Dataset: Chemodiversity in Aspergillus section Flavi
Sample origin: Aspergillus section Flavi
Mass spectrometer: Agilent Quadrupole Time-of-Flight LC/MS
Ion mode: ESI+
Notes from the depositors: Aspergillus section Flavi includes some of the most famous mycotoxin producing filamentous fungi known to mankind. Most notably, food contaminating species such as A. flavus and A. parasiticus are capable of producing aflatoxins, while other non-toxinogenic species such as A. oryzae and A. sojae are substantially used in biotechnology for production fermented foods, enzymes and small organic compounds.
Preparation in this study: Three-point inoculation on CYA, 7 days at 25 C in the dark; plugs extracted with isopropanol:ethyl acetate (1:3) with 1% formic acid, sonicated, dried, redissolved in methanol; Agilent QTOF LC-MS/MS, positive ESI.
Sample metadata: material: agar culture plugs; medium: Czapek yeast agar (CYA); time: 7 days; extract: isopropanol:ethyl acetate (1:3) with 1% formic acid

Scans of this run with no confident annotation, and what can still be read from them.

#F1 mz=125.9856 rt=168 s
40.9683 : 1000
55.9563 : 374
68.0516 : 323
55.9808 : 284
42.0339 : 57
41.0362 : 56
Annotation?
Likely inorganic or metal-containing ion.

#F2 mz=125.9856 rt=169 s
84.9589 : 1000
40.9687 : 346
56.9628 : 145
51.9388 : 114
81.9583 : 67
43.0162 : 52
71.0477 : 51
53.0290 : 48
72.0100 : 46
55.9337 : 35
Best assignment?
Likely inorganic or metal-containing ion.

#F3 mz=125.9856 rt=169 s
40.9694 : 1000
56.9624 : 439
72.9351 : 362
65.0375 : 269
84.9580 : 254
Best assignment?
Likely inorganic or metal-containing ion.

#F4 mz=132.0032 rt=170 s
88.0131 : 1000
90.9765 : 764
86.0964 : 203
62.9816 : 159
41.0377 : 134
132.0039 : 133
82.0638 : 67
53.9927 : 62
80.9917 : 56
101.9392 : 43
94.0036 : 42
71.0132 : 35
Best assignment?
Likely salt cluster ion: C3H4NO2Na2+. This scan alone may not settle the call.

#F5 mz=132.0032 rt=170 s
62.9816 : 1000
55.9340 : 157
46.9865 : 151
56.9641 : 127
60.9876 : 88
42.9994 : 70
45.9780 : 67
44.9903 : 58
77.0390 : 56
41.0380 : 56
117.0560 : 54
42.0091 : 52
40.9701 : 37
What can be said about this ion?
Likely inorganic or metal-containing ion.

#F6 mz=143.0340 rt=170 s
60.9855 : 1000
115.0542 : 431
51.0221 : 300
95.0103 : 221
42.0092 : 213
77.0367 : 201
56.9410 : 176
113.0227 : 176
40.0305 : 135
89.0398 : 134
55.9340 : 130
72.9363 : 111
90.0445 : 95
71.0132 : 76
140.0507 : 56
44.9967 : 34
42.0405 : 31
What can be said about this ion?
Losses from the precursor: CH2O to 113.0227. Ion formula probably C6H7O4+. This scan alone may not settle the call. Much of the strong signal is not assigned to this ion.

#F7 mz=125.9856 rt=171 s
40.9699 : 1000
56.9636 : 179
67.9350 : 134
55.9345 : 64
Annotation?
Likely inorganic or metal-containing ion.

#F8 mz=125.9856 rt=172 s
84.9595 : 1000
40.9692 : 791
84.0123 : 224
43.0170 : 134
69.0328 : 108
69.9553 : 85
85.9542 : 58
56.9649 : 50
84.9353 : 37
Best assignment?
Likely inorganic or metal-containing ion.

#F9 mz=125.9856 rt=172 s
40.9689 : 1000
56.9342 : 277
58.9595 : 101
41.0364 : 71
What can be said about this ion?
Likely inorganic or metal-containing ion.

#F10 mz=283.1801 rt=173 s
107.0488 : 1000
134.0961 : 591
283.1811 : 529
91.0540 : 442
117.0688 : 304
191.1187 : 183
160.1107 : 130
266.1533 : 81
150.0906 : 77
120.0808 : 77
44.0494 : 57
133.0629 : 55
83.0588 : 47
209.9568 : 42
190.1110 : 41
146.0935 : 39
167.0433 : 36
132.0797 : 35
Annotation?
Main product ions: 266.1533 C18H20NO+, 160.1107 C11H14N+, 134.0961 C9H12N+, 117.0688 C9H9+, 107.0488 C7H7O+, 91.0540 C7H7+. Tentatively 4-[[(2S,5S)-5-benzylpiperazin-2-yl]methyl]phenol, Oc1ccc(CC2CNC(Cc3ccccc3)CN2)cc1 (C18H22N2O, [M+H]+).
Structure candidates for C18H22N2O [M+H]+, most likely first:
  4-[[(2S,5S)-5-benzylpiperazin-2-yl]methyl]phenol, Oc1ccc(CC2CNC(Cc3ccccc3)CN2)cc1 (64%)
  not listed (36%)

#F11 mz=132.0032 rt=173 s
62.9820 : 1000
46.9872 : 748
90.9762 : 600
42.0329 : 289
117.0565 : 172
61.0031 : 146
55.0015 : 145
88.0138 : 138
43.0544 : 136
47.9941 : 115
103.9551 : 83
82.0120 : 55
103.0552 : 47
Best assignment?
Likely inorganic or metal-containing ion.

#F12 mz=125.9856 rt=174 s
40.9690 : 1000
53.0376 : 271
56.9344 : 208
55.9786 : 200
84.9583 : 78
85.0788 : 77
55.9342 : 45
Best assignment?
Likely inorganic or metal-containing ion.

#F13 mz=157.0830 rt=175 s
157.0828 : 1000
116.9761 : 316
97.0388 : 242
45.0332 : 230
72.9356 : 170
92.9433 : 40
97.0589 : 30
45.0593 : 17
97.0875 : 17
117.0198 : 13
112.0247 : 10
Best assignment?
Likely inorganic or metal-containing ion. This scan alone may not settle the call.

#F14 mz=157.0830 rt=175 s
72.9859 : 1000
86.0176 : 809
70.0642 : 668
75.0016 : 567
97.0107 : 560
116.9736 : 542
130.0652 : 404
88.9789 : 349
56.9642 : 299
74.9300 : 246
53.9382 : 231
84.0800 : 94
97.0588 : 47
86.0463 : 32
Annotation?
Likely inorganic or metal-containing ion. This scan alone may not settle the call.

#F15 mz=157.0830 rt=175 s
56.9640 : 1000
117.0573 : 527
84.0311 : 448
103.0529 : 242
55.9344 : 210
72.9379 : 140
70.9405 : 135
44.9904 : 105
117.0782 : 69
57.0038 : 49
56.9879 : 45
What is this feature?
Likely inorganic or metal-containing ion. This scan alone may not settle the call.

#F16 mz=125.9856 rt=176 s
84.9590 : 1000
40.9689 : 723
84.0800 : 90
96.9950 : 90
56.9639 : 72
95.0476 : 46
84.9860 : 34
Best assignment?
Likely inorganic or metal-containing ion.

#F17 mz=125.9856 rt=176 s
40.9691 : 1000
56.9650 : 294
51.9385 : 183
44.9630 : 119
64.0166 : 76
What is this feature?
Likely inorganic or metal-containing ion.

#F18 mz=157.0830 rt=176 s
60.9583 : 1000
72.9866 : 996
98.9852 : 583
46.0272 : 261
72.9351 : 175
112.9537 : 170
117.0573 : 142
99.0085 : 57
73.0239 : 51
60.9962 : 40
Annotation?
Likely inorganic or metal-containing ion. This scan alone may not settle the call.

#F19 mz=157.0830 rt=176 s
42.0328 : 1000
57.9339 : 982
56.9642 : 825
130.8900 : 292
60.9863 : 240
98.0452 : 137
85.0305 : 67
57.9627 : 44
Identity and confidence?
Likely inorganic or metal-containing ion. This scan alone may not settle the call.

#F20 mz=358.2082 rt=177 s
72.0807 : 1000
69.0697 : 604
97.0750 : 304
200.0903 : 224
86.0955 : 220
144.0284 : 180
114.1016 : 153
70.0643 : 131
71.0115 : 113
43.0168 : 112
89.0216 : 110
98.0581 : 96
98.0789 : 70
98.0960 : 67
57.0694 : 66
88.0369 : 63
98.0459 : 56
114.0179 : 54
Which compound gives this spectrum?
Peaks explained: 144.0284 C5H6NO4+, 114.1016 C5H12N3+, 97.0750 C5H9N2+, 86.0955 C5H12N+, 72.0807 C4H10N+, 69.0697 C5H9+. [M+H]+ of C15H27N5O5; a weak lead is CC(C)CC(NC(=O)C1OC1C(=O)O)C(=O)NCCCCNC(=N)N or something close to it.
Structure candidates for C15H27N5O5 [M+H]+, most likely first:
  CC(C)CC(NC(=O)C1OC1C(=O)O)C(=O)NCCCCNC(=N)N (54%)
  CCC(C)C(NC(=O)C1OC1C(=O)O)C(=O)NCCCCNC(=N)N (in silico) (9%)
  CC(C)CC(NC(=O)C1OC1C(=O)O)C(=O)NC(N)=NCCCCN (3%)
  not listed (34%)

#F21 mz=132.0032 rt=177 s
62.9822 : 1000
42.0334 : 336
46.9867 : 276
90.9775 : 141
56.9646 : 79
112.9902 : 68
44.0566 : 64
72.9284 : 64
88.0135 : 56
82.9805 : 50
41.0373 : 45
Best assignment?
Likely inorganic or metal-containing ion.

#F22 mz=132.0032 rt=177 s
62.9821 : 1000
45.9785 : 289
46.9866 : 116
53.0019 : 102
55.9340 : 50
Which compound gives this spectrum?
Likely inorganic or metal-containing ion.

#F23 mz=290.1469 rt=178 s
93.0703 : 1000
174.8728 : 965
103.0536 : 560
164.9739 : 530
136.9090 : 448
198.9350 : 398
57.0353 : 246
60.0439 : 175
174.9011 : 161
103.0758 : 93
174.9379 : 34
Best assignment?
Composition C13H21N3NaO3+; not identified further. Another ion of the same compound would help confirm this. Much of the strong signal is not assigned to this ion.

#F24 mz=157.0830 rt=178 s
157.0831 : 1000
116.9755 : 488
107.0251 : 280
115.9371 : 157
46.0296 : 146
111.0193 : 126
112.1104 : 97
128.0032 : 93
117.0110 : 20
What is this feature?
Likely inorganic or metal-containing ion. This scan alone may not settle the call.

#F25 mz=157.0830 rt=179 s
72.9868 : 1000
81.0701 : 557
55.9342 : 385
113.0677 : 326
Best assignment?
Likely inorganic or metal-containing ion. This scan alone may not settle the call.
